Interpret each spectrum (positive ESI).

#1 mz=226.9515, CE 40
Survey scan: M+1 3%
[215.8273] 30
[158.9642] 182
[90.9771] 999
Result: Reads as inorganic or metal-containing ion. It comes off at 466 s.

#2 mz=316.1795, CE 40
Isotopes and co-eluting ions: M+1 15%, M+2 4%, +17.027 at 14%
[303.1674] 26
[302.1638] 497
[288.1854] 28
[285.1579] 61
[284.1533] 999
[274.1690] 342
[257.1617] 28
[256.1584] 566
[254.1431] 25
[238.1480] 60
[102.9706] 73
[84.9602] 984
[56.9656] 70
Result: Losses from the precursor: CH4O to 284.1533, C2H2O to 274.1690, C2H4O2 to 256.1584. No confident formula. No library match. It comes off at 466 s.

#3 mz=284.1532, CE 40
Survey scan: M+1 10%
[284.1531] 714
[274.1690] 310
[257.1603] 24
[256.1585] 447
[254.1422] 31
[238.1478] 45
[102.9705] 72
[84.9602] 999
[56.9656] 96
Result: Probably not a sample metabolite as such: calcium adduct ion, CaC13H26NO3+. It comes off at 466 s.

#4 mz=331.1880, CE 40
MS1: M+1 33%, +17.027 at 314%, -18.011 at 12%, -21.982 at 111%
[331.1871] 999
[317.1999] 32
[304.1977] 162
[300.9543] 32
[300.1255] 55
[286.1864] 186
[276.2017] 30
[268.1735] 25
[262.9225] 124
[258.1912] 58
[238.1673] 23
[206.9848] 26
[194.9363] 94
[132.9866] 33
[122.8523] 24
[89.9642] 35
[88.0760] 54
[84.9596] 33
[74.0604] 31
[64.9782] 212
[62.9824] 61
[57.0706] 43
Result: Ion formula probably C18H28NaO4+. This ion alone may not settle the call. It comes off at 466 s.

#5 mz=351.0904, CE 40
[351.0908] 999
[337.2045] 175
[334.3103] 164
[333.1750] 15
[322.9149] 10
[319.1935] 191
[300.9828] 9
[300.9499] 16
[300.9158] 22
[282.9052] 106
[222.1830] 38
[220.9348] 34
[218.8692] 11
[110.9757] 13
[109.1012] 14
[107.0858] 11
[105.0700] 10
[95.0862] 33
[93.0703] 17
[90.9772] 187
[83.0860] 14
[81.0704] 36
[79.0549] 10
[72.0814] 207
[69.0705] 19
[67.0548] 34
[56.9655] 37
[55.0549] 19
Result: Low-mass fragments fit 109.1012 C8H13+, 107.0858 C8H11+, 95.0862 C7H11+, 93.0703 C7H9+, 83.0860 C6H11+, 81.0704 C6H9+, 72.0814 C4H10N+, 69.0705 C5H9+, 67.0548 C5H7+, 55.0549 C4H7+. No confident formula. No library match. The spectrum may be mixed. It comes off at 466 s.

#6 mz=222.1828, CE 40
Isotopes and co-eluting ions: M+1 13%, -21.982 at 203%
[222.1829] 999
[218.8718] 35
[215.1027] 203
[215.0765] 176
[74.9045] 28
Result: Composition C12H25NNaO+; not identified further. This ion alone may not settle the call. It comes off at 467 s.

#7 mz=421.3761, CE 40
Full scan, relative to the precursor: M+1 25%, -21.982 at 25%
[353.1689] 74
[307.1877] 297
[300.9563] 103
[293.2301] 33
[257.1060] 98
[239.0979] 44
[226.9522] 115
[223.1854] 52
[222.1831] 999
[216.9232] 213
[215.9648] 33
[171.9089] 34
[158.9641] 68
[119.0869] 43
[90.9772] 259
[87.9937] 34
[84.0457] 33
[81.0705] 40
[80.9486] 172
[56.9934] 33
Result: Composition C24H50N2NaO2+; not identified further. It comes off at 467 s.

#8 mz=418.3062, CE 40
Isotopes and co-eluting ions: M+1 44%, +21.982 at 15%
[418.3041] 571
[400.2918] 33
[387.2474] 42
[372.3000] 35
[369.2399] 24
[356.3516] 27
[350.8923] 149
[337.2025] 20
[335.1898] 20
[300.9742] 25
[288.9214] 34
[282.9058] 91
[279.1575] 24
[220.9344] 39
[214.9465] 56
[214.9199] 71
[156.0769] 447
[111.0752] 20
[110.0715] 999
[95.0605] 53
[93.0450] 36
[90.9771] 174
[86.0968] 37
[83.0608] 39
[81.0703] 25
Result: Candidate ion formulas, none certain: C24H40N3O3+ (score 0.91, explains 46%). If right, neutral C24H39N3O3, [M+H]+. Assuming C24H40N3O3+: fragments: 156.0769 C6H10N3O2+, 110.0715 C5H8N3+, 95.0605 C5H7N2+. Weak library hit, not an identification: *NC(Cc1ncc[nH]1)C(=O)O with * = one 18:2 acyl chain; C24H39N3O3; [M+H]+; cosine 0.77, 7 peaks. It comes off at 467 s.

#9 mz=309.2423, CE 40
[309.2403] 254 precursor
[291.1942] 150
[277.2169] 999 C18H29O2+
[277.1816] 129
[215.9449] 254
[179.1431] 931 C12H19O+
[164.9310] 207
[161.1334] 150 C12H17+
[151.1126] 227 C10H15O+
[135.1168] 224 C10H15+
[133.1022] 125 C10H13+
[121.1013] 253 C9H13+
[119.0857] 181 C9H11+
[109.1014] 167 C8H13+
[107.0857] 235 C8H11+
[105.0701] 195 C8H9+
[99.0810] 296 C6H11O+
[97.0652] 151 C6H9O+
[95.0861] 312 C7H11+
[93.0702] 532 C7H9+
[83.0860] 212 C6H11+
[81.0704] 355 C6H9+
[79.0547] 269 C6H7+
[71.0861] 385 C5H11+
[69.0705] 251 C5H9+
[67.0548] 276 C5H7+
[62.9824] 140
[55.0549] 216 C4H7+
Result: A weak lead: FA 18:3;O methyl ester, C19H32O3, [M+H]+. The spectrum may be mixed. It comes off at 467 s.

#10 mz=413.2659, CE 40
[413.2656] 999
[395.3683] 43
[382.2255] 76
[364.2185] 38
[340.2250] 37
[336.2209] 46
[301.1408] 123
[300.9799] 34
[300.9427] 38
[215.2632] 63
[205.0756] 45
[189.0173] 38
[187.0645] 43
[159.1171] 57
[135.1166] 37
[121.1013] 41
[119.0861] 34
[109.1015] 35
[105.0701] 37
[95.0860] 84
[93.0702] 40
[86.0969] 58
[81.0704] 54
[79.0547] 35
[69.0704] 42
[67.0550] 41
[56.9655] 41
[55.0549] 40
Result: Losses from the precursor: CH5N to 382.2255. Low-mass fragments fit 159.1171 C12H15+, 135.1166 C10H15+, 121.1013 C9H13+, 119.0861 C9H11+, 109.1015 C8H13+, 105.0701 C8H9+, 95.0860 C7H11+, 93.0702 C7H9+, 86.0969 C5H12N+, 81.0704 C6H9+, 79.0547 C6H7+, 69.0704 C5H9+, 67.0550 C5H7+, 55.0549 C4H7+. No confident formula. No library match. The spectrum may be mixed. It comes off at 467 s.

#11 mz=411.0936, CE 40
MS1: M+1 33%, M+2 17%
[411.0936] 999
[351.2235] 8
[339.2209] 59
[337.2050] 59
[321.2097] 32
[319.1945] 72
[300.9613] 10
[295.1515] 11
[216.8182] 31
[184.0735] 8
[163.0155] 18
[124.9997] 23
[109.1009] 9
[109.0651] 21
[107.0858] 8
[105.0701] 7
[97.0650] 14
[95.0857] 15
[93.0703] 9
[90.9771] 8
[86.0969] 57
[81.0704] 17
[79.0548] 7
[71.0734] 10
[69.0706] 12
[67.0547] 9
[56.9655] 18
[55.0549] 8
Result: Low-mass fragments fit 109.1009 C8H13+, 109.0651 C7H9O+, 107.0858 C8H11+, 105.0701 C8H9+, 97.0650 C6H9O+, 95.0857 C7H11+, 93.0703 C7H9+, 86.0969 C5H12N+, 81.0704 C6H9+, 79.0548 C6H7+, 69.0706 C5H9+, 67.0547 C5H7+, 55.0549 C4H7+. No confident formula. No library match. It comes off at 468 s.

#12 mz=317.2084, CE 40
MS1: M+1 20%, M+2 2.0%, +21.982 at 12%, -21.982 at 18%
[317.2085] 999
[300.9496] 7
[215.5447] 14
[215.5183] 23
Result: Composition C18H30NaO3+; not identified further. This ion alone may not settle the call. It comes off at 468 s.

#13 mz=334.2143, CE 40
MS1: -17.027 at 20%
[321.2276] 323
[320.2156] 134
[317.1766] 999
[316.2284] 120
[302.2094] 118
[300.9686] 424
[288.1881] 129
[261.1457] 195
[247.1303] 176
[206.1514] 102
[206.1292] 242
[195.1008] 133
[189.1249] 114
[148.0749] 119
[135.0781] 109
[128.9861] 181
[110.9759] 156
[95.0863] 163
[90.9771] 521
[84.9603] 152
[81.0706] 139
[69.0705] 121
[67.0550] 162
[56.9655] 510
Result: Low-mass fragments fit 95.0863 C7H11+, 81.0706 C6H9+, 69.0705 C5H9+, 67.0550 C5H7+. No confident formula. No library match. It comes off at 468 s.

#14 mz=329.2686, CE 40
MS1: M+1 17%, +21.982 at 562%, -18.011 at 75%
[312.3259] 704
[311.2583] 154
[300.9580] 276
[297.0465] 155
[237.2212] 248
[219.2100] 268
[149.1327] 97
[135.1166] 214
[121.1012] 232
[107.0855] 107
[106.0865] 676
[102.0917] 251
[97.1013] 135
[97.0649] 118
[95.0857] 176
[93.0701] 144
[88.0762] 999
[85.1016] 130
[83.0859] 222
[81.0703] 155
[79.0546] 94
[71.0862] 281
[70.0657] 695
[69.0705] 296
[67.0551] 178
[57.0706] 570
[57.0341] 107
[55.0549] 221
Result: Losses from the precursor: H2O to 311.2583. Low-mass fragments fit 121.1012 C9H13+, 107.0855 C8H11+, 106.0865 C4H12NO2+, 102.0917 C5H12NO+, 97.1013 C7H13+, 97.0649 C6H9O+, 95.0857 C7H11+, 93.0701 C7H9+, 88.0762 C4H10NO+, 85.1016 C6H13+, 83.0859 C6H11+, 81.0703 C6H9+, 79.0546 C6H7+, 71.0862 C5H11+, 70.0657 C4H8N+, 69.0705 C5H9+, 67.0551 C5H7+, 57.0706 C4H9+, 57.0341 C3H5O+, 55.0549 C4H7+. No confident formula. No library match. It comes off at 468 s.

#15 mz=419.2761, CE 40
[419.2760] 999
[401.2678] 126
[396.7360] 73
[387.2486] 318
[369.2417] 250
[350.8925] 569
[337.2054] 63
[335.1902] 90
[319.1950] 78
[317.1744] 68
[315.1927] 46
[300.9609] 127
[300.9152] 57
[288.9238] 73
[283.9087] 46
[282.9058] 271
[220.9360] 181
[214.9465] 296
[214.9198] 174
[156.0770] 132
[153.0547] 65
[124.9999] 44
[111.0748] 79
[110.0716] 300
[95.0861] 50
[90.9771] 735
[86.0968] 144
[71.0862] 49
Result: Low-mass fragments fit 156.0770 C6H10N3O2+, 110.0716 C5H8N3+, 95.0861 C7H11+, 86.0968 C5H12N+, 71.0862 C5H11+. No confident formula. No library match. The spectrum may be mixed. It comes off at 469 s.

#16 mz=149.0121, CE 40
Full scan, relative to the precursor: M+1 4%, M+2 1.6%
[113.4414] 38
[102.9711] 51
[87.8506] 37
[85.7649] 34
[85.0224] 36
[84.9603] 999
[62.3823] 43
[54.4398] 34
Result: Probably not a sample metabolite as such: calcium adduct ion, CaC3H9O4+. A better scan would help confirm this. It comes off at 469 s.

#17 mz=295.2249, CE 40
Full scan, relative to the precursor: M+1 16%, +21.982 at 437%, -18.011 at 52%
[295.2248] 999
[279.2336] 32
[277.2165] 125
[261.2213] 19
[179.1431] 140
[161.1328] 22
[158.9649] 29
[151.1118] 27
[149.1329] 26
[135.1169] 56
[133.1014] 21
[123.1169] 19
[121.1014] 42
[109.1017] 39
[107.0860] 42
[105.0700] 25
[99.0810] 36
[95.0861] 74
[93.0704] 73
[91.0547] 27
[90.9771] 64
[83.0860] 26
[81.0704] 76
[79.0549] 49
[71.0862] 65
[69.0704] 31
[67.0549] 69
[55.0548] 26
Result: Low-mass fragments fit 135.1169 C10H15+, 123.1169 C9H15+, 105.0700 C8H9+, 99.0810 C6H11O+, 95.0861 C7H11+, 93.0704 C7H9+, 91.0547 C7H7+, 83.0860 C6H11+, 81.0704 C6H9+, 79.0549 C6H7+, 71.0862 C5H11+, 69.0704 C5H9+, 67.0549 C5H7+, 55.0548 C4H7+. No confident formula. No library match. It comes off at 469 s.

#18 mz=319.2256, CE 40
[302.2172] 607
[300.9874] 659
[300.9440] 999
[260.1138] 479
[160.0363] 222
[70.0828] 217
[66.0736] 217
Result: Ion formula probably C18H32NaO3+. A better scan would help confirm this. Some main peaks are unassigned, so the spectrum may be mixed. The spectrum may be mixed. It comes off at 469 s.

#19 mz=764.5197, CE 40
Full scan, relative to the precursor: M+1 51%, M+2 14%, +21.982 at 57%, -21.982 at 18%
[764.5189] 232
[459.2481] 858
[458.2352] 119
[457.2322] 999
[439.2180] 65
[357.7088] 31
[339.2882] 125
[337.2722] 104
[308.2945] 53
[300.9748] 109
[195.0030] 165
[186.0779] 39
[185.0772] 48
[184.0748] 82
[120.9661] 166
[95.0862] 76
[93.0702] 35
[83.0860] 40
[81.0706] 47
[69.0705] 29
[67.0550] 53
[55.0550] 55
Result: Low-mass fragments fit 95.0862 C7H11+, 67.0550 C5H7+, 55.0550 C4H7+. No confident formula. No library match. It comes off at 469 s.

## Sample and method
Organism or sample type: Triticum aestivum
Acquired on: Thermo Q Exactive HF-X Orbitrap
Method: positive polarity, C18
Strain: Zhoumai 22
Extract: 80% methanol
Material: grain
Sample: cultivar: ZM22; chromatography: Reversed phase; Thermo Hypersil GOLD C18 (100 x 2.1mm, 1.9um)
Study: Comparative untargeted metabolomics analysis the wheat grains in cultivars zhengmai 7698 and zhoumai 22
